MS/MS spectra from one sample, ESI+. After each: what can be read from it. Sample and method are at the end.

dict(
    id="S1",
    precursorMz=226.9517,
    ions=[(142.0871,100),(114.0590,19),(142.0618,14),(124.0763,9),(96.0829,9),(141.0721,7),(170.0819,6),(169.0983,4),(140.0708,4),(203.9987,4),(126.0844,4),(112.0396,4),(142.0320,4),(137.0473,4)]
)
Unknown. Observed at 16 s.

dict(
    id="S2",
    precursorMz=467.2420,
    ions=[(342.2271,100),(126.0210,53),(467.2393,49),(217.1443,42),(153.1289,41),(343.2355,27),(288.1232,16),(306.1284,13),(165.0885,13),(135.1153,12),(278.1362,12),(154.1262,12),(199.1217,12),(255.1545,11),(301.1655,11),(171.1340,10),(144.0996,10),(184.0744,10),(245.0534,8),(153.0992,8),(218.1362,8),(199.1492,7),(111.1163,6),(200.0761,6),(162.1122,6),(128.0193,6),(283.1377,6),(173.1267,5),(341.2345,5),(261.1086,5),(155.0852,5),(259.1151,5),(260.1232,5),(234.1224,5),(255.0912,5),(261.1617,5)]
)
Small ions: 155.0852 C12H11+, 111.1163 C8H15+. Observed at 188 s.

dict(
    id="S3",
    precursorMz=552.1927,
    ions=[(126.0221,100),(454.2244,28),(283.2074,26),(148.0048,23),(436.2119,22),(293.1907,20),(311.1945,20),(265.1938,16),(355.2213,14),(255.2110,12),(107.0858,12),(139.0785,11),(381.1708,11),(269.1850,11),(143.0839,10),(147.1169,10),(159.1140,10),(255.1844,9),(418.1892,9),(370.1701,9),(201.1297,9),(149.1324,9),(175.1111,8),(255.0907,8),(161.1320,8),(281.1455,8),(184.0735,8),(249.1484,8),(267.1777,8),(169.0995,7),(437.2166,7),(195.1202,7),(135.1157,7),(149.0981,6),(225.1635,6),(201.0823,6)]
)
Small ions: 161.1320 C12H17+, 149.1324 C11H17+, 147.1169 C11H15+, 107.0858 C8H11+. Observed at 201 s.

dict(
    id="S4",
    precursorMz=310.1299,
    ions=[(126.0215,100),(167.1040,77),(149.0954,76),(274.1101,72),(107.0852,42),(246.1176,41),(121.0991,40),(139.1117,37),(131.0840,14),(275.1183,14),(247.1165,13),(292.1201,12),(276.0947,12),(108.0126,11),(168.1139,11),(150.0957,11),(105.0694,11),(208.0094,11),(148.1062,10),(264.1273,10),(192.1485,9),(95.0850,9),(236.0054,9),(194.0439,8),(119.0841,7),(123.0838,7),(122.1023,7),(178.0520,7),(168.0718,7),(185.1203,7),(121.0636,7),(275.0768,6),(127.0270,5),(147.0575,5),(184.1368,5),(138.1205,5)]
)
C12H24NO6S+; most likely C12H23NO6S as [M+H]+. No structure assigned. Likely class: Fatty Acyls. Confidence 0.77. Observed at 178 s.
Peak assignments: m/z 95.0850 C7H11+; m/z 105.0694 C8H9+; m/z 107.0852 C8H11+; m/z 119.0841 C9H11+ loss of C3H13NO6S; m/z 121.0636 C8H9O+ loss of C4H15NO5S; m/z 126.0215 C2H8NO3S+ loss of C10H16O3; m/z 131.0840 C10H11+ loss of C2H13NO6S; m/z 139.1117 C9H15O+ loss of C3H9NO5S; m/z 149.0954 C10H13O+ loss of C2H11NO5S; m/z 178.0520 C6H12NO3S+ loss of C6H12O3; m/z 247.1165 C11H19O6+ loss of CH5NS; m/z 264.1273 C11H22NO4S+ loss of CH2O2; m/z 274.1101 C12H20NO4S+ loss of 2 H2O; m/z 292.1201 C12H22NO5S+ loss of H2O

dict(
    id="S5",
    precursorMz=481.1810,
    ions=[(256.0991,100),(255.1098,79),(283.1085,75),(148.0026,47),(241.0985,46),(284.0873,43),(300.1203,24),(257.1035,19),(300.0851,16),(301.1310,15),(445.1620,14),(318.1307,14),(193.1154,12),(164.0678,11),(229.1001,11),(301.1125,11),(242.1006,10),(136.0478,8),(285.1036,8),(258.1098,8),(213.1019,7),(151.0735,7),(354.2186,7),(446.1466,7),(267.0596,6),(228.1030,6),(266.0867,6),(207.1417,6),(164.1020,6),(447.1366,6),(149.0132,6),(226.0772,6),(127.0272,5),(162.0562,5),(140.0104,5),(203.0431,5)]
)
Best ion formula, uncertain: C22H29N2O10+. Confidence 0.72. Observed at 184 s.
Peak assignments: m/z 203.0431 C10H7N2O3+; m/z 213.1019 C13H13N2O+; m/z 228.1030 C14H14NO2+; m/z 229.1001 C18H13+; m/z 255.1098 C12H17NO5+•; m/z 256.0991 C18H12N2+•; m/z 266.0867 C9H16NO8+; m/z 267.0596 C11H11N2O6+; m/z 283.1085 C16H15N2O3+ loss of C6H14O7; m/z 284.0873 C13H16O7+•; m/z 285.1036 C19H13N2O+ loss of C3H16O9; m/z 300.0851 C16H14NO5+ loss of C6H15NO5; m/z 301.1125 C10H21O10+ loss of C12H8N2; m/z 301.1310 C20H17N2O+ loss of C2H12O9; m/z 445.1620 C22H25N2O8+ loss of 2 H2O; m/z 446.1466 C22H24NO9+ loss of H2O + NH3; m/z 447.1366 C21H23N2O9+ loss of CH6O

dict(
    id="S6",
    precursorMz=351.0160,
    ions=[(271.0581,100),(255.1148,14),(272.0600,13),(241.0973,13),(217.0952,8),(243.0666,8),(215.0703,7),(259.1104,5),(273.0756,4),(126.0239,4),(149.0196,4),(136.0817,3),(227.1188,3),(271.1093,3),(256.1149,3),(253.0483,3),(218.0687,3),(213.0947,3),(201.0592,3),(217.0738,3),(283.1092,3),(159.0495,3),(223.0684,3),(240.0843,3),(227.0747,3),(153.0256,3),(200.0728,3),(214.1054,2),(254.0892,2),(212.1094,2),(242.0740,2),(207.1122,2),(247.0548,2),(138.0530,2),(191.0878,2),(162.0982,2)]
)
C15H11O8S+; most likely C15H10O8S as [M+H]+. No structure assigned. Confidence 0.78. Observed at 184 s.
Peak assignments: m/z 215.0703 C13H11O3+ loss of C2O5S; m/z 271.0581 C15H11O5+ loss of SO3

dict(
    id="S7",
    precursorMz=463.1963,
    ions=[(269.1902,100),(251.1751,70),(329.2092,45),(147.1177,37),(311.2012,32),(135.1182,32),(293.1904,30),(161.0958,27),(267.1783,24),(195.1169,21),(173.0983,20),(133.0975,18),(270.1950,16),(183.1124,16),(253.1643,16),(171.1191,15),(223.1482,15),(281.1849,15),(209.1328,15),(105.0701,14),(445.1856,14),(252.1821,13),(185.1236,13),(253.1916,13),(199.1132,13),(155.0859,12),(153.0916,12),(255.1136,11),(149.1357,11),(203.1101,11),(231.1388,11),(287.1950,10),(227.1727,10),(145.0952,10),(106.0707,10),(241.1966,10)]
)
Neutral losses: H2O to 445.1856. Small ions: 155.0859 C12H11+, 105.0701 C8H9+. Observed at 194 s.

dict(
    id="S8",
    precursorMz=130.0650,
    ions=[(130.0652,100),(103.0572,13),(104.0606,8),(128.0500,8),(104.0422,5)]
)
Ion formula C9H8N+; adduct and structure open. Observed at 42 s.

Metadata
Source given for the study: animalia
Acquired on: maXis
Preparation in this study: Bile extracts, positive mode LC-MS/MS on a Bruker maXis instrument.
Material: bile
Method: positive mode LC-MS/MS, maXis
Study: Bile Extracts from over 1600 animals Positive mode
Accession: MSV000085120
